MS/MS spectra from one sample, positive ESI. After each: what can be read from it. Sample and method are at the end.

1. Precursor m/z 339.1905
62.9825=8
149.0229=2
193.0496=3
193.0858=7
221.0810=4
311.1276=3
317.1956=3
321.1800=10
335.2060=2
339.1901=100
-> Mass differences fit H2O to 321.1800. CE 27.5.

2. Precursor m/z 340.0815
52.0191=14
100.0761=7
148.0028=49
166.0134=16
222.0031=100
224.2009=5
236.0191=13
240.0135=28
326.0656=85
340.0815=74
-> Ranked ion formulas (unconfirmed): C18H14NO6+ 0.78. If right, neutral C18H13NO6, [M+H]+. If C18H14NO6+: fragment formulas: 326.0656 C17H12NO6+, 236.0191 C10H6NO6+, 166.0134 C7H4NO4+, 52.0191 C3H2N+. CE 27.5.

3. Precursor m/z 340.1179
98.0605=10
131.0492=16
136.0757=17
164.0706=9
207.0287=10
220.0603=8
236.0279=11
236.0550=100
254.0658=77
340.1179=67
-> Tentative composition C19H18NO5+. CE 27.5.
Peaks: 98.0605 C5H8NO+ | 131.0492 C9H7O+ | 136.0757 C8H10NO+ | 164.0706 C9H10NO2+ | 207.0287 C10H7O5+ | 220.0603 C11H10NO4+ | 236.0550 C11H10NO5+ | 340.1179 precursor

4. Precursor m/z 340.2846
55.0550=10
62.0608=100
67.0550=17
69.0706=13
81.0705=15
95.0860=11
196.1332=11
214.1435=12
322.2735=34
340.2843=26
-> A weak lead: NAE 18:2;O, C20H37NO3, [M+H]+. CE 27.5.
Peaks: 55.0550 C4H7+ | 62.0608 C2H8NO+ | 67.0550 C5H7+ | 69.0706 C5H9+ | 81.0705 C6H9+ | 95.0860 C7H11+ | 196.1332 C11H18NO2+ | 214.1435 C11H20NO3+ | 322.2735 C20H36NO2+ | 340.2843 precursor

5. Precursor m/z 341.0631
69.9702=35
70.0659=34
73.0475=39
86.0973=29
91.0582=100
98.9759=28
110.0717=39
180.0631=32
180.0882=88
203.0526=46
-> Low-mass fragments fit 110.0717 C5H8N3+. CE 27.5.

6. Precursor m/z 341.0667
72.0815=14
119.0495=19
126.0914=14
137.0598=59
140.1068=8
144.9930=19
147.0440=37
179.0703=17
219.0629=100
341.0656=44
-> Low-mass fragments fit 140.1068 C8H14NO+, 126.0914 C7H12NO+. CE 27.5.

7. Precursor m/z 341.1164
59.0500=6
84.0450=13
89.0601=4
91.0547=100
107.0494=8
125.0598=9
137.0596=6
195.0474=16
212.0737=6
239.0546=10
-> [M+H]+ of C15H20N2O5S; best candidate, uncertain: NC(CCC(=O)NC(CSCc1ccccc1)C(=O)O)C(=O)O. Likely class: Carboxylic acids and derivatives. CE 27.5.
Peaks: 59.0500 C3H7O+ | 84.0450 C4H6NO+ | 89.0601 C4H9O2+ | 91.0547 C7H7+ | 107.0494 C7H7O+ | 125.0598 C7H9O2+ | 137.0596 C8H9O2+ | 195.0474 C10H11O2S+ | 212.0737 C10H14NO2S+
Possible structures for C15H20N2O5S [M+H]+ (probability): NC(CCC(=O)NC(CSCc1ccccc1)C(=O)O)C(=O)O: 0.63 | something else: 0.37

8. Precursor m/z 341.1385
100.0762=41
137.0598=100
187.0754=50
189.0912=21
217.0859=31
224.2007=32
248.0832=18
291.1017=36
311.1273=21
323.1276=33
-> Mass differences fit H2O to 323.1276, CH2O to 311.1273. Low-mass fragments fit 100.0762 C5H10NO+. CE 27.5.

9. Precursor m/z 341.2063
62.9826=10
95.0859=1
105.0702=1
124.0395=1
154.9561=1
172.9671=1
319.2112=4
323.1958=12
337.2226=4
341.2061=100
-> Mass differences fit H2O to 323.1958. Low-mass fragments fit 124.0395 C6H6NO2+, 105.0702 C8H9+, 95.0859 C7H11+. CE 27.5.

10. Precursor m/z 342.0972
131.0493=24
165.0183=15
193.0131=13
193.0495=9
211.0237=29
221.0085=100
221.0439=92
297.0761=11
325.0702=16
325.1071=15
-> Tentative composition C18H16NO6+. CE 27.5.
Peaks: 131.0493 C9H7O+ | 165.0183 C8H5O4+ | 193.0131 C9H5O5+ | 193.0495 C10H9O4+ | 211.0237 C9H7O6+ | 221.0439 C11H9O5+ | 297.0761 C17H13O5+ | 325.0702 C18H13O6+

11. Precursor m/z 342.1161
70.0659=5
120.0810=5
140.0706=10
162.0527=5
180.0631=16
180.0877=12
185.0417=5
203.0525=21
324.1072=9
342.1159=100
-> Likely formula C13H21NO8 ([M+Na]+, ion C13H21NNaO8+). CE 27.5.
Peaks: 70.0659 C4H8N+ | 120.0810 C8H10N+ | 140.0706 C7H10NO2+ | 162.0527 C7H9NNaO2+ | 180.0631 C7H11NNaO3+ | 180.0877 C6H14NO5+ | 185.0417 C6H10NaO5+ | 203.0525 C6H12NaO6+ | 342.1159 precursor

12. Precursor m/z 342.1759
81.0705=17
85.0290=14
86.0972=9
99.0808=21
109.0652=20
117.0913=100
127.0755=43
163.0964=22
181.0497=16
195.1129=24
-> Ranked ion formulas (unconfirmed): C13H28NO9+ 0.66. If C13H28NO9+: fragment formulas: 181.0497 C9H9O4+, 163.0964 C7H15O4+, 127.0755 C7H11O2+, 117.0913 C6H13O2+, 109.0652 C7H9O+, 99.0808 C6H11O+, 85.0290 C4H5O2+, 81.0705 C6H9+. CE 27.5.

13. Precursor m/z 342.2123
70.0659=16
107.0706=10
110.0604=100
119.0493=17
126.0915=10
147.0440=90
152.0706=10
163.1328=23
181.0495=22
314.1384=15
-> Low-mass fragments fit 163.1328 C8H19O3+, 126.0915 C7H12NO+, 110.0604 C6H8NO+, 107.0706 C4H11O3+. CE 27.5.

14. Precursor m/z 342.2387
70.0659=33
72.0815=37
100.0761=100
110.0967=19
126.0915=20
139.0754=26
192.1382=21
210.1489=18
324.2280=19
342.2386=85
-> Likely formula C17H31N3O4 ([M+H]+, ion C17H32N3O4+). CE 27.5.
Peaks: 70.0659 C4H8N+ | 72.0815 C4H10N+ | 100.0761 C5H10NO+ | 110.0967 C7H12N+ | 126.0915 C7H12NO+ | 139.0754 C8H11O2+ | 192.1382 C12H18NO+ | 210.1489 C12H20NO2+ | 324.2280 C17H30N3O3+ | 342.2386 precursor

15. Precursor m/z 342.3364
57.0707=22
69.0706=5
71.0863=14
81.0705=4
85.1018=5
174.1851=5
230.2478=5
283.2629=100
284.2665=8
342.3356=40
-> Likely hexadecanoylcholine, CCCCCCCCCCCCCCCC(=O)OCC[N+](C)(C)C or a close isomer (C21H44NO2, [M]+). Likely class: Organonitrogen compounds. CE 27.5.
Peaks: 57.0707 C4H9+ | 69.0706 C5H9+ | 71.0863 C5H11+ | 81.0705 C6H9+ | 85.1018 C6H13+ | 174.1851 C10H24NO+ | 230.2478 C14H32NO+ | 283.2629 C18H35O2+ | 342.3356 precursor
Possible structures for C21H44NO2 [M]+ (probability): hexadecanoylcholine, CCCCCCCCCCCCCCCC(=O)OCC[N+](C)(C)C: 0.70 | something else: 0.30

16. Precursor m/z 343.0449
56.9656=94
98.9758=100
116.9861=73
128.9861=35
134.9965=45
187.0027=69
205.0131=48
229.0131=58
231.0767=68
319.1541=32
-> Unassigned. CE 27.5.

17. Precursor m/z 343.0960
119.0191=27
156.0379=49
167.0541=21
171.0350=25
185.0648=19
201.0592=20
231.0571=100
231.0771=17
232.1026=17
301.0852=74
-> Mass differences fit C2H2O to 301.0852. CE 27.5.

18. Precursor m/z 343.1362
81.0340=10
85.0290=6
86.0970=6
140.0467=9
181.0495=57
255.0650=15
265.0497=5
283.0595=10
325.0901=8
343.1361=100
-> Low-mass fragments fit 86.0970 C5H12N+, 85.0290 C4H5O2+, 81.0340 C5H5O+. CE 27.5.

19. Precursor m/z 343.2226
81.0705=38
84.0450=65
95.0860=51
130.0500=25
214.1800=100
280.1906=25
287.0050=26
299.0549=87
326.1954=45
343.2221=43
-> Likely formula C17H30N2O5 ([M+H]+, ion C17H31N2O5+). Likely class: Carboxylic acids and derivatives. CE 27.5.
Peaks: 81.0705 C6H9+ | 84.0450 C4H6NO+ | 95.0860 C7H11+ | 130.0500 C5H8NO3+ | 214.1800 C12H24NO2+ | 280.1906 C16H26NO3+ | 343.2221 precursor

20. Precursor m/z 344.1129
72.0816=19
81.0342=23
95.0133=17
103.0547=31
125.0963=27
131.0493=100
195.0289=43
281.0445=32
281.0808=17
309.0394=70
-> Likely formula C18H17NO6 ([M+H]+, ion C18H18NO6+). CE 27.5.
Peaks: 72.0816 C4H10N+ | 81.0342 C5H5O+ | 95.0133 C5H3O2+ | 103.0547 C8H7+ | 125.0963 C8H13O+ | 131.0493 C9H7O+ | 195.0289 C9H7O5+ | 281.0445 C16H9O5+ | 281.0808 C17H13O4+

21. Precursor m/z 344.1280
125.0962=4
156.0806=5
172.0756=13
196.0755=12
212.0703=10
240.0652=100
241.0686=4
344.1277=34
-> Likely formula C22H17NO3 ([M+H]+, ion C22H18NO3+). CE 27.5.
Peaks: 156.0806 C11H10N+ | 172.0756 C11H10NO+ | 196.0755 C13H10NO+ | 212.0703 C13H10NO2+ | 240.0652 C14H10NO3+ | 344.1277 precursor

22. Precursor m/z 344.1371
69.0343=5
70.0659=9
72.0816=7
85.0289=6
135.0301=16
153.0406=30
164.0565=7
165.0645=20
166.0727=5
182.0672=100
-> Low-mass fragments fit 166.0727 C6H8N5O+, 135.0301 C5H3N4O+, 85.0289 C4H5O2+. CE 27.5.

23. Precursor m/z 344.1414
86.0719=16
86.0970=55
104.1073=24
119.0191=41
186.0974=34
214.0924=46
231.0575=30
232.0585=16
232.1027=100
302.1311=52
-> Mass differences fit C2H2O to 302.1311. Low-mass fragments fit 104.1073 C5H14NO+, 86.0970 C5H12N+. CE 27.5.

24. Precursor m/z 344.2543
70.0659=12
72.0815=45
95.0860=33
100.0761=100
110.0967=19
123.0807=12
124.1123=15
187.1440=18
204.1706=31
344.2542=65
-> Likely formula C17H33N3O4 ([M+H]+, ion C17H34N3O4+). CE 27.5.
Peaks: 70.0659 C4H8N+ | 72.0815 C4H10N+ | 95.0860 C7H11+ | 100.0761 C5H10NO+ | 110.0967 C7H12N+ | 123.0807 C8H11O+ | 124.1123 C8H14N+ | 187.1440 C9H19N2O2+ | 204.1706 C9H22N3O2+ | 344.2542 precursor

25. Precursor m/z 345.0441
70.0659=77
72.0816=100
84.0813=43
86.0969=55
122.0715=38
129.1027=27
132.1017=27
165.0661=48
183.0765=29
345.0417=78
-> Low-mass fragments fit 132.1017 C6H14NO2+, 129.1027 C6H13N2O+, 122.0715 C6H8N3+, 86.0969 C5H12N+, 84.0813 C5H10N+. CE 27.5.

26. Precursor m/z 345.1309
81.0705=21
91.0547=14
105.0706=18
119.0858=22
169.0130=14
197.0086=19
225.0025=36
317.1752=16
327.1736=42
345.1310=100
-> Tentative composition C17H22NaO6+. CE 27.5.
Peaks: 81.0705 C6H9+ | 91.0547 C7H7+ | 105.0706 C8H9+ | 119.0858 C9H11+ | 169.0130 C7H5O5+ | 197.0086 C8H5O6+ | 345.1310 precursor
Possible structures for C17H22O6 [M+Na]+ (probability): CC(=O)OC1C(O)C2OC3C=C(C)CCC3(C=O)C1(C)C21CO1: 0.15 | something else: 0.85

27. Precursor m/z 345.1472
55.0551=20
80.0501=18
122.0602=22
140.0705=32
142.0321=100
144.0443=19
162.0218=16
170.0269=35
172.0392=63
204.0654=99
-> Ranked ion formulas (unconfirmed): C15H25N2O5S+ 0.13. Low-mass fragments fit 140.0705 C7H10NO2+, 122.0602 C7H8NO+, 80.0501 C5H6N+. CE 27.5.

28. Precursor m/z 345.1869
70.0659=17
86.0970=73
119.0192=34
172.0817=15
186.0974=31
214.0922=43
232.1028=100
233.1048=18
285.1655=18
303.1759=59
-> Mass differences fit C2H2O to 303.1759, C2H4O2 to 285.1655. Low-mass fragments fit 86.0970 C5H12N+. CE 27.5.

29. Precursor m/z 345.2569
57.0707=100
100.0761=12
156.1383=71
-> Low-mass fragments fit 156.1383 C9H18NO+, 100.0761 C5H10NO+. CE 27.5.

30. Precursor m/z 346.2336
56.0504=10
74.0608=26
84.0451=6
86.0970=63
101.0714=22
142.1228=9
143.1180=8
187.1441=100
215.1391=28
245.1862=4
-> [M+H]+ of C16H31N3O5; a weak lead is Thr-Leu-Ile, CCC(C)C(NC(=O)C(CC(C)C)NC(=O)C(N)C(C)O)C(=O)O or something close to it. Likely class: Polypeptides. CE 27.5.
Peaks: 56.0504 C3H6N+ | 74.0608 C3H8NO+ | 84.0451 C4H6NO+ | 86.0970 C5H12N+ | 101.0714 C4H9N2O+ | 142.1228 C8H16NO+ | 143.1180 C7H15N2O+ | 187.1441 C9H19N2O2+ | 215.1391 C10H19N2O3+ | 245.1862 C12H25N2O3+
Possible structures for C16H31N3O5 [M+H]+ (probability): Thr-Ile-Ile, CCC(C)C(NC(=O)C(NC(=O)C(N)C(C)O)C(C)CC)C(=O)O: 0.13 | Thr-Ile-Leu, CCC(C)C(NC(=O)C(N)C(C)O)C(=O)NC(CC(C)C)C(=O)O: 0.07 | Thr-Leu-Ile, CCC(C)C(NC(=O)C(CC(C)C)NC(=O)C(N)C(C)O)C(=O)O: 0.05 | something else: 0.75

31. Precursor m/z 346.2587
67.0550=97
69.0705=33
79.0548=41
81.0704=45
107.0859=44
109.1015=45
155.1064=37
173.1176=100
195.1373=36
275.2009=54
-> Likely formula C18H32O5 ([M+NH4]+, ion C18H36NO5+). CE 27.5.
Peaks: 67.0550 C5H7+ | 69.0705 C5H9+ | 79.0548 C6H7+ | 81.0704 C6H9+ | 107.0859 C8H11+ | 109.1015 C8H13+ | 155.1064 C9H15O2+ | 173.1176 C9H17O3+ | 275.2009 C18H27O2+

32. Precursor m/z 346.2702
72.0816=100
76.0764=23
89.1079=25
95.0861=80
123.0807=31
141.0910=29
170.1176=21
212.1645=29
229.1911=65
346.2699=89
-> Tentative composition C17H36N3O4+. CE 27.5.
Peaks: 72.0816 C4H10N+ | 76.0764 C3H10NO+ | 89.1079 C4H13N2+ | 95.0861 C7H11+ | 123.0807 C8H11O+ | 141.0910 C8H13O2+ | 170.1176 C9H16NO2+ | 212.1645 C12H22NO2+ | 229.1911 C12H25N2O2+ | 346.2699 precursor

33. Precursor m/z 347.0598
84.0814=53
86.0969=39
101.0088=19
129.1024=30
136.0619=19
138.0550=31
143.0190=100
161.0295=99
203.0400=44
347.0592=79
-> Low-mass fragments fit 138.0550 C7H8NO2+, 136.0619 C5H6N5+, 129.1024 C6H13N2O+, 86.0969 C5H12N+, 84.0814 C5H10N+. CE 27.5.

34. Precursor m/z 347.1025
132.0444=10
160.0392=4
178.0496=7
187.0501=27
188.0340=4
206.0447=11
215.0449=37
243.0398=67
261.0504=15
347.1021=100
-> Ranked ion formulas (unconfirmed): C20H15N2O4+ 0.87; C12H19N4O6S+ 0.09. If right, neutral C20H14N2O4, [M+H]+. If C20H15N2O4+: fragment formulas: 243.0398 C12H7N2O4+, 215.0449 C11H7N2O3+, 206.0447 C10H8NO4+, 188.0340 C10H6NO3+, 187.0501 C10H7N2O2+, 178.0496 C9H8NO3+, 160.0392 C9H6NO2+, 132.0444 C8H6NO+. CE 27.5.

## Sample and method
Study organism: Scutellaria barbata
Acquired on: Q Exactive
Study: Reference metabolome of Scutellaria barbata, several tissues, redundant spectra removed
